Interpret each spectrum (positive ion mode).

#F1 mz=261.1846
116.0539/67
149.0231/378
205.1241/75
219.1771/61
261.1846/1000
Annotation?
Ion formula probably C17H25O2+. A better scan would help confirm this. RT 0.1 min.

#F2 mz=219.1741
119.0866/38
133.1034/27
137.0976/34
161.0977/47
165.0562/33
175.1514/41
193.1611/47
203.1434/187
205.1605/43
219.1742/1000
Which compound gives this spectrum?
Ion formula probably C15H23O+. RT 0.2 min.

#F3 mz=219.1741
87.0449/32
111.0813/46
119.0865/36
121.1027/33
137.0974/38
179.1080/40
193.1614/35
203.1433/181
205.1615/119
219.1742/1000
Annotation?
Ion formula probably C15H23O+. RT 0.1 min.

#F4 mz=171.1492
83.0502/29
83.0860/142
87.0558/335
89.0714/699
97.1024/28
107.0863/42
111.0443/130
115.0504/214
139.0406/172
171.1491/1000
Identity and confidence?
C9H19N2O+; most likely C9H18N2O as [M+H]+. No structure assigned. Confidence 0.87. RT 0.3 min.
Assigned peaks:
- m/z 83.0860 C6H11+ loss of C3H8N2O
- m/z 87.0558 C3H7N2O+ loss of C6H12
- m/z 89.0714 C3H9N2O+ loss of C6H10
- m/z 107.0863 C8H11+ loss of CH8N2O
- m/z 171.1491 C9H19N2O+ precursor
Structure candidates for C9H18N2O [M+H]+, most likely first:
- 0.24 3-Cyclohexyl-1,1-dimethylurea, CN(C)C(=O)NC1CCCCC1
- 0.05 1-Cyclohexyl-3-ethylurea, CCNC(=O)NC1CCCCC1
- 0.71 none of these

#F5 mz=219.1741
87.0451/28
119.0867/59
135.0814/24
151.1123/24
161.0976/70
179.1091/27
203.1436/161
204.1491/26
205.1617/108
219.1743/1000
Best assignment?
Ion formula probably C15H23O+. RT 0.4 min.

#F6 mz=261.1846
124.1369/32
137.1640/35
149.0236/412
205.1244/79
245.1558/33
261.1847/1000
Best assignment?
Ion formula probably C17H25O2+. A better scan would help confirm this. RT 0.2 min.

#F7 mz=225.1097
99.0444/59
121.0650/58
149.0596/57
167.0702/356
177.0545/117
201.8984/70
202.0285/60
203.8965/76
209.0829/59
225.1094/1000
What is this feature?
Ion formula probably C10H18NaO4+. RT 0.6 min.

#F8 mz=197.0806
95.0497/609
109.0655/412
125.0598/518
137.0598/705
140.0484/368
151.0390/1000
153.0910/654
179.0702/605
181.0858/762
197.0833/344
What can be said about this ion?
C10H13O4+; most likely C10H12O4 as [M+H]+. No structure assigned. RT 0.4 min.

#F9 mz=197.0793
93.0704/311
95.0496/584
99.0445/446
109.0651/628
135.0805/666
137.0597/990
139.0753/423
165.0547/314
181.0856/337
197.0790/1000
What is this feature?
Ion formula probably C8H14NaO4+. The call may need more than this one scan. Confidence 0.72. RT 0.7 min.
Assigned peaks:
- m/z 93.0704 C7H9+
- m/z 95.0496 C6H7O+
- m/z 99.0445 C5H7O2+ loss of C3H7NaO2
- m/z 109.0651 C7H9O+ loss of CH5NaO3
- m/z 137.0597 C8H9O2+ loss of H5NaO2
- m/z 139.0753 C8H11O2+ loss of H3NaO2
- m/z 197.0790 C8H14NaO4+ precursor

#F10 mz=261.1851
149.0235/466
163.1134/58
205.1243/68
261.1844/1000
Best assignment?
Ion formula probably C17H25O2+. A better scan would help confirm this. RT 0.1 min.

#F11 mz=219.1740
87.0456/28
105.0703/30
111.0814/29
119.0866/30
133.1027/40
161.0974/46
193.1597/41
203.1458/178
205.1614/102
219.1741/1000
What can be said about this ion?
Ion formula probably C15H23O+. RT 0.0 min.

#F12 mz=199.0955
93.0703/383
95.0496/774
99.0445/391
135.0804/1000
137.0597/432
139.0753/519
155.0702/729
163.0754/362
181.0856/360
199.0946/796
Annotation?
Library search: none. Tentative formulas, best first: C10H15O4+ (100% of fragment height). If right, neutral C10H14O4, [M+H]+. Under C10H15O4+: main product ions: 181.0856 C10H13O3+, 163.0754 C10H11O2+, 155.0702 C8H11O3+, 139.0753 C8H11O2+, 137.0597 C8H9O2+, 99.0445 C5H7O2+, 95.0496 C6H7O+, 93.0703 C7H9+. Precursor loses H2O to 181.0856, 2 H2O to 163.0754, C2H4O2 to 139.0753. RT 0.7 min.

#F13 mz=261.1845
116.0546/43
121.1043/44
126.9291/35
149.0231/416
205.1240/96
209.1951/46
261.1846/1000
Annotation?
Ion formula probably C17H25O2+. A better scan would help confirm this. RT 0.3 min.

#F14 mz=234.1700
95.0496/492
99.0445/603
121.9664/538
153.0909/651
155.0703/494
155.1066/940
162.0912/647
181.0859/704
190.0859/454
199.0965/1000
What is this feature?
C11H24NO4+; most likely C11H20O4 as [M+NH4]+. No structure assigned. Much of the strong signal is not assigned to this ion. RT 0.7 min.

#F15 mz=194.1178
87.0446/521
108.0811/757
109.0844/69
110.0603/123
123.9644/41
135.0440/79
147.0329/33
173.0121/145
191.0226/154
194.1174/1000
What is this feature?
Ion formula probably C11H16NO2+. A better scan would help confirm this. Confidence 0.82. RT 0.5 min.
Assigned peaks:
- m/z 87.0446 C4H7O2+
- m/z 108.0811 C7H10N+ loss of C4H6O2
- m/z 110.0603 C6H8NO+ loss of C5H8O
- m/z 135.0440 C8H7O2+ loss of C3H9N
- m/z 194.1174 C11H16NO2+ precursor

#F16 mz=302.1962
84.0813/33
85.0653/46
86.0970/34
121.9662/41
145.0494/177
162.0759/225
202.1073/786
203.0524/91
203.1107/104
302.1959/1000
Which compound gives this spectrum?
Likely CC1(C)CC(O)CC(C)(C)N1CCOC(=O)CCC(=O)O (C15H27NO5, [M+H]+). Confidence 0.71. RT 0.6 min.
Assigned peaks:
- m/z 84.0813 C5H10N+ tetrahydropyridinium (piperidine type)
- m/z 85.0653 C5H9O+
- m/z 86.0970 C5H12N+
- m/z 145.0494 C6H9O4+
- m/z 162.0759 C6H12NO4+
- m/z 202.1073 C9H16NO4+
- m/z 302.1959 C15H28NO5+ precursor
Structure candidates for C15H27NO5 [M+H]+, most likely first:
- 0.71 CC1(C)CC(O)CC(C)(C)N1CCOC(=O)CCC(=O)O
- 0.29 none of these

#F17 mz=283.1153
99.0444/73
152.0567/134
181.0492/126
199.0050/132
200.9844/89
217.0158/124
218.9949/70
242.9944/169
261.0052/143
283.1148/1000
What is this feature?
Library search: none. No confident formula. Low-mass fragments fit 99.0444 C5H7O2+. RT 0.6 min.

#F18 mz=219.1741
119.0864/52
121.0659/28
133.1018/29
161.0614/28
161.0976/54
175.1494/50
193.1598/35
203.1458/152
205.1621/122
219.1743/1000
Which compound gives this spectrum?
Ion formula C15H23O+; adduct and structure open. RT 0.3 min.

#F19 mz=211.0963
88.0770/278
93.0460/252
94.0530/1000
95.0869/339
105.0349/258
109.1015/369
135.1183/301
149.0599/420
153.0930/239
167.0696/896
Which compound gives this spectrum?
Ion formula C11H15O4+; adduct and structure open. RT 0.4 min.

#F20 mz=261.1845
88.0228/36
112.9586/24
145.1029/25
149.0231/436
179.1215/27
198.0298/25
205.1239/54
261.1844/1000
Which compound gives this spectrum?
Ion formula probably C17H25O2+. A better scan would help confirm this. RT 0.4 min.

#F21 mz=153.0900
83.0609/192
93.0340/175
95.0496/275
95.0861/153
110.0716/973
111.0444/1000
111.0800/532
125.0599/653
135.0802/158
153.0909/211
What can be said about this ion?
Ion formula probably C9H13O2+. A better scan would help confirm this. Confidence 0.59. RT 0.1 min.
Assigned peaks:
- m/z 93.0340 C6H5O+ loss of C3H8O
- m/z 95.0496 C6H7O+ loss of C3H6O
- m/z 95.0861 C7H11+ loss of C2H2O2
- m/z 111.0444 C6H7O2+ loss of C3H6
- m/z 111.0800 C7H11O+ loss of C2H2O
- m/z 125.0599 C7H9O2+ loss of C2H4
Structure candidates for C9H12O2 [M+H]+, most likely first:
- 0.10 3,5-Dimethoxytoluene, COc1cc(C)cc(OC)c1
- 0.04 Trimethylhydroquinone, Cc1cc(O)c(C)c(C)c1O
- 0.04 4-methyl-2-propylcyclopent-4-ene-1,3-dione, CCCC1C(=O)C=C(C)C1=O
- 0.03 1-(5-methoxycyclohexa-1,4-dien-1-yl)ethanone, COC1=CCC=C(C(C)=O)C1
- 0.79 none of these

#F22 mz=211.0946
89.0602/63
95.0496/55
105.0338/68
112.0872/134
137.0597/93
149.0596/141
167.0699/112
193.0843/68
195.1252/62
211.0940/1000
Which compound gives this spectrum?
Ion formula probably C9H16NaO4+. The call may need more than this one scan. Confidence 0.73. RT 0.6 min.
Assigned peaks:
- m/z 89.0602 C4H9O2+
- m/z 95.0496 C6H7O+
- m/z 105.0338 C7H5O+
- m/z 137.0597 C8H9O2+ loss of CH7NaO2
- m/z 193.0843 C9H14NaO3+ loss of H2O
- m/z 211.0940 C9H16NaO4+ precursor

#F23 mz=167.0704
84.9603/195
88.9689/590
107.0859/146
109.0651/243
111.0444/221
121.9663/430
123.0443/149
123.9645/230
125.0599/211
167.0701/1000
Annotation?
C9H11O3+; most likely C9H10O3 as [M+H]+. No structure assigned. Confidence 0.94. RT 0.5 min.
Assigned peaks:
- m/z 109.0651 C7H9O+ loss of C2H2O2
- m/z 111.0444 C6H7O2+ loss of C3H4O
- m/z 123.0443 C7H7O2+ loss of C2H4O
- m/z 125.0599 C7H9O2+ loss of C2H2O
- m/z 167.0701 C9H11O3+ precursor

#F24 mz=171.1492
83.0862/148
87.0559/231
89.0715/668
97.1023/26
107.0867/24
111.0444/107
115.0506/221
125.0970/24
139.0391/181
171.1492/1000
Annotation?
C9H19N2O+; most likely C9H18N2O as [M+H]+. No structure assigned. Confidence 0.88. RT 0.0 min.
Assigned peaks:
- m/z 83.0862 C6H11+ loss of C3H8N2O
- m/z 87.0559 C3H7N2O+ loss of C6H12
- m/z 89.0715 C3H9N2O+ loss of C6H10
- m/z 171.1492 C9H19N2O+ precursor
Structure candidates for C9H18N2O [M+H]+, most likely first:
- 0.24 3-Cyclohexyl-1,1-dimethylurea, CN(C)C(=O)NC1CCCCC1
- 0.05 1-Cyclohexyl-3-ethylurea, CCNC(=O)NC1CCCCC1
- 0.71 none of these

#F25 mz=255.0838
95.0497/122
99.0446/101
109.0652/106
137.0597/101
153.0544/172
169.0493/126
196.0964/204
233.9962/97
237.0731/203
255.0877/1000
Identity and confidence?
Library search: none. No confident formula. Precursor loses H2O to 237.0731. Low-mass fragments fit 109.0652 C7H9O+, 99.0446 C5H7O2+, 95.0497 C6H7O+. RT 0.6 min.

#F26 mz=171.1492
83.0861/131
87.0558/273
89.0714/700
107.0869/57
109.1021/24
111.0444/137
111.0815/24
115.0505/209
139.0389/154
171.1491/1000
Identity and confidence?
C9H19N2O+; most likely C9H18N2O as [M+H]+. No structure assigned. Confidence 0.88. RT 0.2 min.
Assigned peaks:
- m/z 83.0861 C6H11+ loss of C3H8N2O
- m/z 87.0558 C3H7N2O+ loss of C6H12
- m/z 89.0714 C3H9N2O+ loss of C6H10
- m/z 171.1491 C9H19N2O+ precursor
Structure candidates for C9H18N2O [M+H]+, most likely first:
- 0.24 3-Cyclohexyl-1,1-dimethylurea, CN(C)C(=O)NC1CCCCC1
- 0.05 1-Cyclohexyl-3-ethylurea, CCNC(=O)NC1CCCCC1
- 0.71 none of these

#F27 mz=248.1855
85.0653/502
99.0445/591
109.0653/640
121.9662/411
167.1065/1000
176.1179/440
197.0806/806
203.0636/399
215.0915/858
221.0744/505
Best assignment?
Ion formula probably C12H26NO4+. A better scan would help confirm this. Much of the strong signal is not assigned to this ion. RT 0.6 min.

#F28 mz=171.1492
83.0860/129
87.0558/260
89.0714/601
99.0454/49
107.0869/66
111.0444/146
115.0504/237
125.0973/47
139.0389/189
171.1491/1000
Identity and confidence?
C9H19N2O+; most likely C9H18N2O as [M+H]+. No structure assigned. Confidence 0.88. RT 0.4 min.
Assigned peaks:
- m/z 83.0860 C6H11+ loss of C3H8N2O
- m/z 87.0558 C3H7N2O+ loss of C6H12
- m/z 89.0714 C3H9N2O+ loss of C6H10
- m/z 171.1491 C9H19N2O+ precursor
Structure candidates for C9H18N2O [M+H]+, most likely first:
- 0.24 3-Cyclohexyl-1,1-dimethylurea, CN(C)C(=O)NC1CCCCC1
- 0.05 1-Cyclohexyl-3-ethylurea, CCNC(=O)NC1CCCCC1
- 0.71 none of these

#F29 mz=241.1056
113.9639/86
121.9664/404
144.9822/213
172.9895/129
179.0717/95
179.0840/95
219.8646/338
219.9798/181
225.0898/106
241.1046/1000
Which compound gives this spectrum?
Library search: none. No confident formula. RT 0.5 min.

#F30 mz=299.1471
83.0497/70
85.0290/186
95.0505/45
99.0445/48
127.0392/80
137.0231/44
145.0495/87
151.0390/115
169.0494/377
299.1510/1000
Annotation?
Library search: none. No confident formula. Low-mass fragments fit 99.0445 C5H7O2+, 85.0290 C4H5O2+, 83.0497 C5H7O+. RT 0.6 min.

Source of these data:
Source given for the study: drinking fountain
Acquired on: Q Exactive
Preparation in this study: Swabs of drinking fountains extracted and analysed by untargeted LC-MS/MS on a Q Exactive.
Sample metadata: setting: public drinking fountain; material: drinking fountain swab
Data set: Wide MS Course Human Habitat Group 5
Tags: Metabolomics, Meta-metabolimcs
